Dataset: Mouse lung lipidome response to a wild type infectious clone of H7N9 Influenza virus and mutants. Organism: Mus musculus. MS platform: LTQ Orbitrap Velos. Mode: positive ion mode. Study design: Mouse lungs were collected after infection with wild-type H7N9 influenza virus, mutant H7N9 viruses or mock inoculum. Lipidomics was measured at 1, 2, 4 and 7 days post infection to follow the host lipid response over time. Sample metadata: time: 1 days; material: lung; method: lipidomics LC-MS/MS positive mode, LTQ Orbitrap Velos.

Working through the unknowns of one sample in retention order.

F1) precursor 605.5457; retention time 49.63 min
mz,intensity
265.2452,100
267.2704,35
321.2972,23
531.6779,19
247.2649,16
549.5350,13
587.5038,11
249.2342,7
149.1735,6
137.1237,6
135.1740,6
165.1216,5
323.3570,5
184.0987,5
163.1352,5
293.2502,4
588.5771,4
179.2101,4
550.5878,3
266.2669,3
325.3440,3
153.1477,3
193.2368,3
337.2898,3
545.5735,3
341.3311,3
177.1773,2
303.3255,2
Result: The ion is C39H73O4+. This scan alone may not settle the call.

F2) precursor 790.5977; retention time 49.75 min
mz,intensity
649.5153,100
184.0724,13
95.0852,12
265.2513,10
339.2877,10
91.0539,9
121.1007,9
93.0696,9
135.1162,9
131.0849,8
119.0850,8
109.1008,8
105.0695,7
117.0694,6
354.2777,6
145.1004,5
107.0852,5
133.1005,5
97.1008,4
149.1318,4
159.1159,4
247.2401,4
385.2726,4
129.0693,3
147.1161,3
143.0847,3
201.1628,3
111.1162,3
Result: Low-mass fragments fit 145.1004 C11H13+, 135.1162 C10H15+, 133.1005 C10H13+, 131.0849 C10H11+, 121.1007 C9H13+, 119.0850 C9H11+, 117.0694 C9H9+, 109.1008 C8H13+, 107.0852 C8H11+, 105.0695 C8H9+, 95.0852 C7H11+, 93.0696 C7H9+, 91.0539 C7H7+.

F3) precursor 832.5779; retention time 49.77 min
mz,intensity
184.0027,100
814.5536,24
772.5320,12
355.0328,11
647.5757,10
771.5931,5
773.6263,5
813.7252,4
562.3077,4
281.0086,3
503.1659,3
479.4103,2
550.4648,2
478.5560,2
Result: Likely formula C48H82NO8P ([M+H]+, ion C48H83NO8P+). This scan alone may not settle the call.
Annotated peaks: 647.5757: C45H75O2+ (loss of C3H8NO6P)

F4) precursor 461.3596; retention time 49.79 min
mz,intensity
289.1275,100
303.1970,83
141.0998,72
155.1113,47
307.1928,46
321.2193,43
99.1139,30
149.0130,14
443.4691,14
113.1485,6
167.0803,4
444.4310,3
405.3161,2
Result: The ion is C29H49O4+. This scan alone may not settle the call. Some main peaks are unassigned, so the spectrum may be mixed.

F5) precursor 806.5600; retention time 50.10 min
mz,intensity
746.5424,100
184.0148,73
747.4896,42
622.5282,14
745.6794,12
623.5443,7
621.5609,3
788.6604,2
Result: Tentatively the lipid PC 38:6 (C46H80NO8P, [M+H]+). This scan alone may not settle the call.
Annotated peaks: 184.0148: C7H7NO3P+; 622.5282: C38H73NO3P+ (loss of C8H8O5); 746.5424: C44H77NO6P+ (loss of C2H4O2); 747.4896: C43H72O8P+ (loss of C3H9N)

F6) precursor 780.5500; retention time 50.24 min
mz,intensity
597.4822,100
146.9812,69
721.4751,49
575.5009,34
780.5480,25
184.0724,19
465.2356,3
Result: Likely formula C42H80NO8P ([M+Na]+, ion C42H80NNaO8P+). Likely class: Glycerophospholipids.
Annotated peaks: 146.9812: C2H5NaO4P+; 721.4751: C39H71NaO8P+ (loss of C3H9N); 780.5480: C42H80NNaO8P+ precursor

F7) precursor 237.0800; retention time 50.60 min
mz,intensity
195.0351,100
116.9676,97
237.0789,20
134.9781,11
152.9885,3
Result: Reads as calcium adduct ion (CaC8H21O3S+).

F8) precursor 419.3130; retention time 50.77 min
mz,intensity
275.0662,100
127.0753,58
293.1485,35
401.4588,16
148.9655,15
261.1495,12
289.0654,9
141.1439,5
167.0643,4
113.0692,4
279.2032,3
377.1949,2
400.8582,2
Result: Ion formula probably C26H43O4+. Some main peaks are unassigned, so the spectrum may be mixed.

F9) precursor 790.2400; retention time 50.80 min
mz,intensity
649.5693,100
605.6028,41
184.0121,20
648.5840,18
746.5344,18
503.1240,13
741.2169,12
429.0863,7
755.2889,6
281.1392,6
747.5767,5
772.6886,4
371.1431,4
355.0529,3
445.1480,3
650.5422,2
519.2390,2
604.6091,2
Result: Reads as siloxane background ion. This scan alone may not settle the call.

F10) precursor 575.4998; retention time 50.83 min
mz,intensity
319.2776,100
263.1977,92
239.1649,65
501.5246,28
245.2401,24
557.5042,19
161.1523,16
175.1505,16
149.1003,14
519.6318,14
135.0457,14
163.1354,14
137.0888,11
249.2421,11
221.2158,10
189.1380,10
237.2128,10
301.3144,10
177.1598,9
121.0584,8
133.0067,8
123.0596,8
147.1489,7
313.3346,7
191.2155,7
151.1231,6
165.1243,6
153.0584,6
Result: The ion is C37H67O4+. This scan alone may not settle the call. Some main peaks are unassigned, so the spectrum may be mixed.

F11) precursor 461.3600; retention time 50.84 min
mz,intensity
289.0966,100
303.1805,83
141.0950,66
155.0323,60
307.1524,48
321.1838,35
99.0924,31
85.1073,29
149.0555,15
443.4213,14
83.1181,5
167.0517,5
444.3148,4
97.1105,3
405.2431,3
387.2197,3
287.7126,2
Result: Ion formula probably C29H49O4+. This scan alone may not settle the call. Some main peaks are unassigned, so the spectrum may be mixed.

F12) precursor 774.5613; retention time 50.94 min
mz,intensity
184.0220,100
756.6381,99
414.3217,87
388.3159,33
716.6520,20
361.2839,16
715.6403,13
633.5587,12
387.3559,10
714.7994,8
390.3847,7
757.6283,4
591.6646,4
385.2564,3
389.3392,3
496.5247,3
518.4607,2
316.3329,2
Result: Ion formula probably C42H81NO9P+. This scan alone may not settle the call.

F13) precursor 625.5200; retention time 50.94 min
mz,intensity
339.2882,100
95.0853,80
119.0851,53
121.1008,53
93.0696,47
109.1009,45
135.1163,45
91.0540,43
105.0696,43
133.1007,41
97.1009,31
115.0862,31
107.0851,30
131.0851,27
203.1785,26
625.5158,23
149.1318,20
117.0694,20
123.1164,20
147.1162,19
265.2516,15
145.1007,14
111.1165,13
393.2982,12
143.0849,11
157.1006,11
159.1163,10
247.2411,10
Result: Low-mass fragments fit 159.1163 C12H15+, 157.1006 C12H13+, 149.1318 C11H17+, 147.1162 C11H15+, 145.1007 C11H13+, 143.0849 C11H11+, 135.1163 C10H15+, 133.1007 C10H13+, 131.0851 C10H11+, 123.1164 C9H15+, 121.1008 C9H13+, 119.0851 C9H11+, 117.0694 C9H9+, 115.0862 C5H11N2O+, 111.1165 C8H15+, 109.1009 C8H13+, 107.0851 C8H11+, 105.0696 C8H9+, 97.1009 C7H13+, 95.0853 C7H11+, 93.0696 C7H9+, 91.0540 C7H7+. Possible markers: 91.0540 (benzyl or tropylium).

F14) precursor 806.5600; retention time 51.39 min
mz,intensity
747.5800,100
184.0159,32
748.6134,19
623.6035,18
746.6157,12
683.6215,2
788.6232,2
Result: Ion formula probably C46H81NO8P+. This ion alone may not settle the call.

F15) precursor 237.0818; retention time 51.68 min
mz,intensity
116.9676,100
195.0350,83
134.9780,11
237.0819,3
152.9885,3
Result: Reads as calcium adduct ion (CaC8H21O3S+).

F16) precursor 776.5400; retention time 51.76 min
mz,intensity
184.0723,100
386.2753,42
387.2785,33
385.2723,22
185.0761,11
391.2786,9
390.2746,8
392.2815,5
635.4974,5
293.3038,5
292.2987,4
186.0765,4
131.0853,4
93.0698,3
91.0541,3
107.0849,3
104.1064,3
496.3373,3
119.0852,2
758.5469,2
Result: Ion formula probably C41H79NO10P+. This spectrum alone may not be enough to confirm it.
Annotated peaks: 184.0723: C5H15NO4P+; 292.2987: C20H38N+; 385.2723: C25H37O3+; 390.2746: C20H41NO4P+; 635.4974: C35H72O7P+ (loss of C6H7NO3)
Ranked candidates for C41H78NO10P [M+H]+: CCCCCCCCCC=CCCCCCCCC(=O)NC(COP(=O)(O)OCC(O)COC(=O)CCCCCCCCCCCCCCC)C(=O)O, p=29%; not listed, p=71%

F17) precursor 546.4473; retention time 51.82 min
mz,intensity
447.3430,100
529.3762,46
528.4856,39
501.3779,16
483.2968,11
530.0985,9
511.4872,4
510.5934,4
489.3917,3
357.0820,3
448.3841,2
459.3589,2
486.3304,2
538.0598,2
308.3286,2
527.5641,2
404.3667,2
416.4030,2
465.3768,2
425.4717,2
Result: Ion formula probably C34H60NO4+.

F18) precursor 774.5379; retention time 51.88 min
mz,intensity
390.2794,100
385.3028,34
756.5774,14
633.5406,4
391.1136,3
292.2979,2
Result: The ion is C45H77NO7P+. Likely class: Glycerophospholipids. This scan alone may not settle the call.
Annotated peaks: 390.2794: C27H36NO+

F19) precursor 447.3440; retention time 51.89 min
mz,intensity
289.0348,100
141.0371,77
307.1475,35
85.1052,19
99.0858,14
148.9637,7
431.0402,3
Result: Ion formula probably C28H47O4+. This scan alone may not settle the call. Some main peaks are unassigned, so the spectrum may be mixed.
